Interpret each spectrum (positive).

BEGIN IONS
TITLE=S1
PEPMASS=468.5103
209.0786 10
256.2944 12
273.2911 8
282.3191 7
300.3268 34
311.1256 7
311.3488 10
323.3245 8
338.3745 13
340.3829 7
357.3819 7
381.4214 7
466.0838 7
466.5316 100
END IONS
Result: Best ion formula, uncertain: C31H66NO+. This scan alone may not settle the call. Much of the strong signal is not assigned to this ion. Retention 11.7 min.

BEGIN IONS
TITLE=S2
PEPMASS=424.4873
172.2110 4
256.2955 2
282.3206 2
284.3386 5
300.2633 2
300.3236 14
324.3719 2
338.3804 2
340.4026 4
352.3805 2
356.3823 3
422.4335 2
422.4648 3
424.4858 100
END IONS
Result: Best ion formula, uncertain: C29H62N+. Retention 11.4 min.

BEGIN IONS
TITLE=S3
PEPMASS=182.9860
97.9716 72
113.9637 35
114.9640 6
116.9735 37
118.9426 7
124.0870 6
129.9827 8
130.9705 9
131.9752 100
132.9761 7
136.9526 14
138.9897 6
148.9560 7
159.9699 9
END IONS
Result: Likely inorganic or metal-containing ion. Confidence 0.80. Retention 12.7 min.

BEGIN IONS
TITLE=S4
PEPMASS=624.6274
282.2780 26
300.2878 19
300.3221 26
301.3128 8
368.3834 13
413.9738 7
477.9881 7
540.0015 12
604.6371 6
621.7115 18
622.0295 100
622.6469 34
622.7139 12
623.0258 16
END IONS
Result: Best ion formula, uncertain: C40H82NO3+. Much of the strong signal is not assigned to this ion. Retention 12.0 min.

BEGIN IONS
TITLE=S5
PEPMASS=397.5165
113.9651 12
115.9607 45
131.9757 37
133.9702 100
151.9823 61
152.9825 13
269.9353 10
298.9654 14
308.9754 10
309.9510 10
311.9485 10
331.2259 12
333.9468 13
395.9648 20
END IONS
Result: Likely inorganic or metal-containing ion. Confidence 0.80. Retention 12.9 min.

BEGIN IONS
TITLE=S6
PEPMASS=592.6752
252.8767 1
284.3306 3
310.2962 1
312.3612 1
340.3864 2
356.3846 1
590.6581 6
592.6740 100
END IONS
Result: Composition C41H86N+; not identified further. This scan alone may not settle the call. Retention 12.2 min.

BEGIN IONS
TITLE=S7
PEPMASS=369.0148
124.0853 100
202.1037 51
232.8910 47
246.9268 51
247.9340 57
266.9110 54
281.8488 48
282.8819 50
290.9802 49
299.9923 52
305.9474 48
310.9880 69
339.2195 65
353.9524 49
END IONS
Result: Likely inorganic or metal-containing ion. Confidence 0.65. Retention 12.6 min.

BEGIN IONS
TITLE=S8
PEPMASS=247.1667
107.0623 9
124.0878 100 C6H10N3+
125.0902 11
148.0870 32 C8H10N3+
149.0895 2
165.1142 13 C8H13N4+
166.1134 1
189.1141 5 C10H13N4+
206.1372 2
230.1403 2
END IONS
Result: Best ion formula, uncertain: C12H19N6+. Confidence 0.74. Retention 12.2 min.

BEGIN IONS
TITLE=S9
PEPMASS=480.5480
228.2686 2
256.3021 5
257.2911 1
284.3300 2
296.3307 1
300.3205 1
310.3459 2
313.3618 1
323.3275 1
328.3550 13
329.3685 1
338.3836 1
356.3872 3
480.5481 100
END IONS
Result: Best ion formula, uncertain: C33H70N+. This scan alone may not settle the call. Retention 11.7 min.

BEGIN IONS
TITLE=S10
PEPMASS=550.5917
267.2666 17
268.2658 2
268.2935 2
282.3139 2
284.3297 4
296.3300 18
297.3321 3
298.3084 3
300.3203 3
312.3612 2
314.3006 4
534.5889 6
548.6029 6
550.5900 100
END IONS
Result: Best ion formula, uncertain: C37H76NO+. This scan alone may not settle the call. Retention 12.1 min.

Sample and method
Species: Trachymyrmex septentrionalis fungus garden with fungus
Instrument: maXis
Material: fungus garden
Method: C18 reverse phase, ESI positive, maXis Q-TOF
Strain: JKS1884
Extract: dichloromethane-methanol 2:1
Title: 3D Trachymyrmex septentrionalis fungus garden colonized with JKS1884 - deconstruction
